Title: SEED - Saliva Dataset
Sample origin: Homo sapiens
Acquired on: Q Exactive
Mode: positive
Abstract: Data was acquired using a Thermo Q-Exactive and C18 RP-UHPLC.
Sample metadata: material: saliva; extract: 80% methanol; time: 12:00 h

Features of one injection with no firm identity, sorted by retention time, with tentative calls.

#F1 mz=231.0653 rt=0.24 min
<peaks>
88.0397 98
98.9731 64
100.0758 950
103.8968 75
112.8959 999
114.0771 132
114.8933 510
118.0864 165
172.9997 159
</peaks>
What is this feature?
Fragments with one fitting formula: 100.0758 C5H10NO+, 88.0397 C3H6NO2+.

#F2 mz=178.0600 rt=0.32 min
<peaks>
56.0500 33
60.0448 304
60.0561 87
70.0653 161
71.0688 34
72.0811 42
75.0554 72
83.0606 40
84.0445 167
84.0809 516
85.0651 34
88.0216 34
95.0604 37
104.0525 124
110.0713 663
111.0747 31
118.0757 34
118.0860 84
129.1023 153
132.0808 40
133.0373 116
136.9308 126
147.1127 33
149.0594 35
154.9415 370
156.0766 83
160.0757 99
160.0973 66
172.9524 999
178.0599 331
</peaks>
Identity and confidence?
Fragments with one fitting formula: 110.0713 C5H8N3+, 84.0445 C4H6NO+, 75.0554 C2H7N2O+, 70.0653 C4H8N+, 60.0448 C2H6NO+.

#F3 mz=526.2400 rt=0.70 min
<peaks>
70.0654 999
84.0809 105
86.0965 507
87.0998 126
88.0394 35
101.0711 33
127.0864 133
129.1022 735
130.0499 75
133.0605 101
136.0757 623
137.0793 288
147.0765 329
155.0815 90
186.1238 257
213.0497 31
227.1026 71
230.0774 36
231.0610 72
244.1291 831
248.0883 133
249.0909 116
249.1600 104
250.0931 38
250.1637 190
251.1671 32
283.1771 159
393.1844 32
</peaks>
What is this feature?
Fragments with one fitting formula: 155.0815 C7H11N2O2+, 147.0765 C5H11N2O3+, 136.0757 C8H10NO+, 130.0499 C5H8NO3+, 129.1022 C6H13N2O+, 127.0864 C6H11N2O+, 86.0965 C5H12N+, 84.0809 C5H10N+, 70.0654 C4H8N+.
